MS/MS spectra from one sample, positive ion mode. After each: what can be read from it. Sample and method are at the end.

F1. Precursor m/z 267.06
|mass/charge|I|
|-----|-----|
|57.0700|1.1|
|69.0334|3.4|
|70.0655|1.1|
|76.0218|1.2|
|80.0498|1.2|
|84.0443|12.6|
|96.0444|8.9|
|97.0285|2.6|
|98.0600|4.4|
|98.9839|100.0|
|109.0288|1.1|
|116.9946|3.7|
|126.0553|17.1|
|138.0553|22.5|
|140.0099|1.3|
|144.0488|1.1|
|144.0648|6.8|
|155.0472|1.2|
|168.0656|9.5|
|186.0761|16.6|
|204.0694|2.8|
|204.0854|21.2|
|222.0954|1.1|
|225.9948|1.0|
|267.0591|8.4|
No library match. No formula scored well. Low-mass fragments fit 168.0656 C8H10NO3+, 138.0553 C7H8NO2+, 126.0553 C6H8NO2+, 96.0444 C5H6NO+, 84.0443 C4H6NO+. Observed at 10.7 min.

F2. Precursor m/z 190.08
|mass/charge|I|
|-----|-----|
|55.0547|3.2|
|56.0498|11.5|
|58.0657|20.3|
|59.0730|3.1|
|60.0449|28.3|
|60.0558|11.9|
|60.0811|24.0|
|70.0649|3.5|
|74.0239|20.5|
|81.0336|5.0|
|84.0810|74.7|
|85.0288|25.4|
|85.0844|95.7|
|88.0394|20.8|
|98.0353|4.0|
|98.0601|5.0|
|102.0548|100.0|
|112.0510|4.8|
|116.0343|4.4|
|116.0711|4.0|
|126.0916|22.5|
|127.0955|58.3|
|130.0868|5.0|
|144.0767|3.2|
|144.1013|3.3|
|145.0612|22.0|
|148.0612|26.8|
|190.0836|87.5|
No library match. No formula scored well. Low-mass fragments fit 60.0449 C2H6NO+. Observed at 10.8 min.

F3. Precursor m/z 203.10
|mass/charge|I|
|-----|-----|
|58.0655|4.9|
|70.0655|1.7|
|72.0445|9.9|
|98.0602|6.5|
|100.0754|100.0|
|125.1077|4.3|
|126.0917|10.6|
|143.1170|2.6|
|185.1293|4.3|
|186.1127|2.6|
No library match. No formula scored well. Observed at 10.7 min.

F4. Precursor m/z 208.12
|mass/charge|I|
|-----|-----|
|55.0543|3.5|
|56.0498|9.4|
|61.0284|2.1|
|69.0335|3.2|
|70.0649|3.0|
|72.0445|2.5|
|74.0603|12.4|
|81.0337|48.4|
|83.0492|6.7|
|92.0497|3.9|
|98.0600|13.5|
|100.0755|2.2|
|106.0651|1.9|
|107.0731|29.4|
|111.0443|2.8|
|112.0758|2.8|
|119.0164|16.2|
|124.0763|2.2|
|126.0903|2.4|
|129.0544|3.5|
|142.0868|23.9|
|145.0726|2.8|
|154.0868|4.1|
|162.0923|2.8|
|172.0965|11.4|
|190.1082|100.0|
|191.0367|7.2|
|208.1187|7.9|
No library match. No formula scored well. Low-mass fragments fit 142.0868 C7H12NO2+, 74.0603 C3H8NO+, 56.0498 C3H6N+. Observed at 10.9 min.

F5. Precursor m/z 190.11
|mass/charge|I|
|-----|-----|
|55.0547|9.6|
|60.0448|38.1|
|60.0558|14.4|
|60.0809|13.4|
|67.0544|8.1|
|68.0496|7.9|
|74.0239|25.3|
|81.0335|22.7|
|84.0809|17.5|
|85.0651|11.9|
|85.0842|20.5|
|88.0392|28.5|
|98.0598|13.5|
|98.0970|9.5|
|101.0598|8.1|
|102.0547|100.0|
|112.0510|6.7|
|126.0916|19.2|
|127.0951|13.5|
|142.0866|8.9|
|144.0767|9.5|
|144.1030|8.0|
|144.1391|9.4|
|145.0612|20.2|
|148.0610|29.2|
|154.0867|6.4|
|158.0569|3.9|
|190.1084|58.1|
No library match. No formula scored well. Low-mass fragments fit 98.0970 C6H12N+, 84.0809 C5H10N+, 68.0496 C4H6N+, 67.0544 C5H7+, 60.0809 C3H10N+, 55.0547 C4H7+. Possible markers: 84.0809 (lysine or pipecolate immonium). Observed at 10.9 min.

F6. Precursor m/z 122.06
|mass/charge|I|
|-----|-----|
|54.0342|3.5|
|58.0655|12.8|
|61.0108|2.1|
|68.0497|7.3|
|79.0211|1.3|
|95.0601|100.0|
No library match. No formula scored well. Low-mass fragments fit 68.0497 C4H6N+, 58.0655 C3H8N+. Observed at 10.8 min.

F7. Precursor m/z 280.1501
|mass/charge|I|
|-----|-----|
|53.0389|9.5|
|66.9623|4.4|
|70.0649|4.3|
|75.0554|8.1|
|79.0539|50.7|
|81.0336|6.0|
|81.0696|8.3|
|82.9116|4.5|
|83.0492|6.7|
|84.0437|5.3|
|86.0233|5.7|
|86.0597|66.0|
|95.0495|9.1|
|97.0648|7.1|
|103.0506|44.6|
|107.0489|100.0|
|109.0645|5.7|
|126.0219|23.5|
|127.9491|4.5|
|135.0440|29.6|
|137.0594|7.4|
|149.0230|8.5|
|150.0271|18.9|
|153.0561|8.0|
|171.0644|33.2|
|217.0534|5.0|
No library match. No formula scored well. Low-mass fragments fit 109.0645 C7H9O+, 103.0506 C3H7N2O2+, 97.0648 C6H9O+, 95.0495 C6H7O+, 86.0597 C4H8NO+, 86.0233 C3H4NO2+, 83.0492 C5H7O+, 81.0696 C6H9+, 79.0539 C6H7+, 75.0554 C2H7N2O+, 53.0389 C4H5+. Observed at 10.8 min.

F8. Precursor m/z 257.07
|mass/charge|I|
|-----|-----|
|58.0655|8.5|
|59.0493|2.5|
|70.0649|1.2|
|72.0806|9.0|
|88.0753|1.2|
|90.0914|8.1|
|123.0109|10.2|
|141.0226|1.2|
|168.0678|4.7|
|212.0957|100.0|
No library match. No formula scored well. Low-mass fragments fit 72.0806 C4H10N+, 58.0655 C3H8N+. Observed at 10.8 min.

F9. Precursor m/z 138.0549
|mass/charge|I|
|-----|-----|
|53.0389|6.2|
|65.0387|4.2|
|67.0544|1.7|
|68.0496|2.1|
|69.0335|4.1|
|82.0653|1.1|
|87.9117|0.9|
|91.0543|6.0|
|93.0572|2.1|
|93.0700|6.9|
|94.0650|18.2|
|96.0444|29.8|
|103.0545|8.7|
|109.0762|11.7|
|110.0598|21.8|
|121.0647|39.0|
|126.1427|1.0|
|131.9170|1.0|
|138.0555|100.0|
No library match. No formula scored well. Low-mass fragments fit 110.0598 C6H8NO+, 96.0444 C5H6NO+, 94.0650 C6H8N+, 91.0543 C7H7+, 69.0335 C4H5O+, 68.0496 C4H6N+, 65.0387 C5H5+, 53.0389 C4H5+. Possible markers: 91.0543 (benzyl or tropylium). Observed at 10.7 min.

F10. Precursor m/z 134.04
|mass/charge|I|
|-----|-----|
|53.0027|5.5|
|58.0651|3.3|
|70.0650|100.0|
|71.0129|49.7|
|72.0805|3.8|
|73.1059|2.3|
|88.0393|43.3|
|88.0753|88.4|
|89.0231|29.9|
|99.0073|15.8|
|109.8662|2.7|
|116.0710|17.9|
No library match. No formula scored well. Observed at 11.0 min.

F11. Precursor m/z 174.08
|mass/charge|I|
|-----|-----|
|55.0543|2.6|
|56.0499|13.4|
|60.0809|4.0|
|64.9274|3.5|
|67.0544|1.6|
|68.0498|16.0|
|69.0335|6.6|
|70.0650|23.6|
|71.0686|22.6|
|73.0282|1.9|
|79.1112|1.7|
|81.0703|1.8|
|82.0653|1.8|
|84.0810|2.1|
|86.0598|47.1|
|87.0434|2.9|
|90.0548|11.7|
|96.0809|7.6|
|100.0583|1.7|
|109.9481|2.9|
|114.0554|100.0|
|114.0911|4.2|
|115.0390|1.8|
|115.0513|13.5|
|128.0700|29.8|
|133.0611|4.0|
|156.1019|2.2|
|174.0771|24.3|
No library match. No formula scored well. Low-mass fragments fit 96.0809 C6H10N+, 70.0650 C4H8N+, 68.0498 C4H6N+, 56.0499 C3H6N+. Possible markers: 70.0650 (proline immonium). Observed at 10.8 min.

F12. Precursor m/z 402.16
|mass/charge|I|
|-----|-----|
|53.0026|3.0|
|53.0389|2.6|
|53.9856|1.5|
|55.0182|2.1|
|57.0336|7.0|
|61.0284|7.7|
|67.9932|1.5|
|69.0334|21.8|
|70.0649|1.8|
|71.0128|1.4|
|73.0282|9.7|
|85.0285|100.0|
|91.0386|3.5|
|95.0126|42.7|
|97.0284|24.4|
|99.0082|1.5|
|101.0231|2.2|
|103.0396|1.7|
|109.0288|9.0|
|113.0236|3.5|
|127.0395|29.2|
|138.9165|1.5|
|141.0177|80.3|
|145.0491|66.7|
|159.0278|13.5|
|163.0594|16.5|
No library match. No formula scored well. Low-mass fragments fit 127.0395 C6H7O3+, 109.0288 C6H5O2+, 97.0284 C5H5O2+, 95.0126 C5H3O2+, 85.0285 C4H5O2+, 73.0282 C3H5O2+, 69.0334 C4H5O+, 61.0284 C2H5O2+, 57.0336 C3H5O+. Observed at 10.8 min.

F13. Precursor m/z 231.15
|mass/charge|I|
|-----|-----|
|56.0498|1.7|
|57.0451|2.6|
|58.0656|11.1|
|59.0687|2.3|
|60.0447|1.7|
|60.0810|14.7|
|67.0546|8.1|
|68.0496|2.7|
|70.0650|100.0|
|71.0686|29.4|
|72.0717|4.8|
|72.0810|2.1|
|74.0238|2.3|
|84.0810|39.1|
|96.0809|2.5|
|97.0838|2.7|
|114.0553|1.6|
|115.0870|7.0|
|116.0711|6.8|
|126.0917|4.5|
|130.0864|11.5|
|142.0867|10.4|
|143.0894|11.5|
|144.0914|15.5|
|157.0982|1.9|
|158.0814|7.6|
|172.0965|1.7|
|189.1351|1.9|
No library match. No formula scored well. Low-mass fragments fit 84.0810 C5H10N+, 70.0650 C4H8N+, 67.0546 C5H7+, 60.0810 C3H10N+, 58.0656 C3H8N+. Possible markers: 84.0810 (lysine or pipecolate immonium), 70.0650 (proline immonium). Observed at 10.9 min.

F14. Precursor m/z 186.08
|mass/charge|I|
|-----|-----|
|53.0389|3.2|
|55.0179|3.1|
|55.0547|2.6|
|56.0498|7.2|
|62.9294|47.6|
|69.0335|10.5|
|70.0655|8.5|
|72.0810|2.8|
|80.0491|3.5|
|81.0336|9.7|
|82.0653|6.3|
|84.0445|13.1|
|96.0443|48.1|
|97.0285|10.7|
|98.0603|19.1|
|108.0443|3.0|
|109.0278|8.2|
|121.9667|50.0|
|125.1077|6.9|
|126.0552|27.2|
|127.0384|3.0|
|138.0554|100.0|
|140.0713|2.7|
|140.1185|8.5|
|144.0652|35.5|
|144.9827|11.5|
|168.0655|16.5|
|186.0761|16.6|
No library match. No formula scored well. Low-mass fragments fit 125.1077 C7H13N2+, 82.0653 C5H8N+, 70.0655 C4H8N+, 56.0498 C3H6N+. Observed at 10.7 min.

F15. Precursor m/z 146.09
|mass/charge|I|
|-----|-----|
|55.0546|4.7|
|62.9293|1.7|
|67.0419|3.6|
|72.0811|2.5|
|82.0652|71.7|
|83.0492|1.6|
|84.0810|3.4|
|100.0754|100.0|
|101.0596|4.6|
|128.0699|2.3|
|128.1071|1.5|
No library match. No formula scored well. Observed at 10.8 min.

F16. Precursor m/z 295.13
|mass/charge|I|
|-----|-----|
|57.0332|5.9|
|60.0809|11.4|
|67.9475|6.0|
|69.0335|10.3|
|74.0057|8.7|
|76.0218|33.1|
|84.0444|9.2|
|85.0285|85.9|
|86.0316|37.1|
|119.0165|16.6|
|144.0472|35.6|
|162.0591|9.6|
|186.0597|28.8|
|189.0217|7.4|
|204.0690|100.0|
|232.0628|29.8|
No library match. No formula scored well. Low-mass fragments fit 85.0285 C4H5O2+, 84.0444 C4H6NO+, 69.0335 C4H5O+, 60.0809 C3H10N+, 57.0332 C3H5O+. Possible markers: 85.0285 (the acylcarnitine marker). Observed at 10.9 min.

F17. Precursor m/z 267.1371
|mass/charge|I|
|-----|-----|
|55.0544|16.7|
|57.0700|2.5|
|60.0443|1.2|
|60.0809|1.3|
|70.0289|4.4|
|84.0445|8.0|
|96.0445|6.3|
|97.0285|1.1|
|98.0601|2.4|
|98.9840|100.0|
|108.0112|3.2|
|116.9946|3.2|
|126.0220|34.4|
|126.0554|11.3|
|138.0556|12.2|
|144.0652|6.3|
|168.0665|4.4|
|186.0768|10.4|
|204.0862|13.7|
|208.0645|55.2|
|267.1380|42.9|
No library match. No formula scored well. Low-mass fragments fit 55.0544 C4H7+. Observed at 11.0 min.

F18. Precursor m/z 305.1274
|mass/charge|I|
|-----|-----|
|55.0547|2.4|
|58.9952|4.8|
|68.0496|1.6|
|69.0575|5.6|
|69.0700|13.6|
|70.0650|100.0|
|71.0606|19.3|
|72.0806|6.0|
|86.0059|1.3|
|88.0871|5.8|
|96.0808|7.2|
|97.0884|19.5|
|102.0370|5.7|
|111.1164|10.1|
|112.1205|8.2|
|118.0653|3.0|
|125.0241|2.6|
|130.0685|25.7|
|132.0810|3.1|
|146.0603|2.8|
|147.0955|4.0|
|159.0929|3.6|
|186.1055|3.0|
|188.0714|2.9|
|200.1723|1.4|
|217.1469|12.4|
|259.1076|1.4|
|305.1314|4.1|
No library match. No formula scored well. Low-mass fragments fit 111.1164 C8H15+, 96.0808 C6H10N+, 88.0871 C3H10N3+, 72.0806 C4H10N+, 71.0606 C3H7N2+, 70.0650 C4H8N+, 69.0700 C5H9+. Possible markers: 70.0650 (proline immonium). Observed at 10.9 min.

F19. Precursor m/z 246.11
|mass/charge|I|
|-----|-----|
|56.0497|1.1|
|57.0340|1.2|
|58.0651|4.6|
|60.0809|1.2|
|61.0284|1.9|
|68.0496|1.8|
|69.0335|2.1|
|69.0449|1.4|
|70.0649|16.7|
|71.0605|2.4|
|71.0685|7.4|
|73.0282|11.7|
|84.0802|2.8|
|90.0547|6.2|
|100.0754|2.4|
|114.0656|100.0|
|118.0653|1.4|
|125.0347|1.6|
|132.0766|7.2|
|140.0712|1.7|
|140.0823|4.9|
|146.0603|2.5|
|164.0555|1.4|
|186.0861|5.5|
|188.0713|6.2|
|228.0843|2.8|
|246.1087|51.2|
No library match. No formula scored well. Low-mass fragments fit 90.0547 C3H8NO2+, 73.0282 C3H5O2+, 70.0649 C4H8N+. Possible markers: 70.0649 (proline immonium). Observed at 10.7 min.

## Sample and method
Organism or sample type: Homo sapiens
Mass spectrometer: Q Exactive
Extract: chloroform/methanol/water (1:3:1)
Clinical group: resistant hypertension patients
Material: urine
Method: pHILIC, Q Exactive, positive mode MS/MS
Smoking: Smoker
Dataset: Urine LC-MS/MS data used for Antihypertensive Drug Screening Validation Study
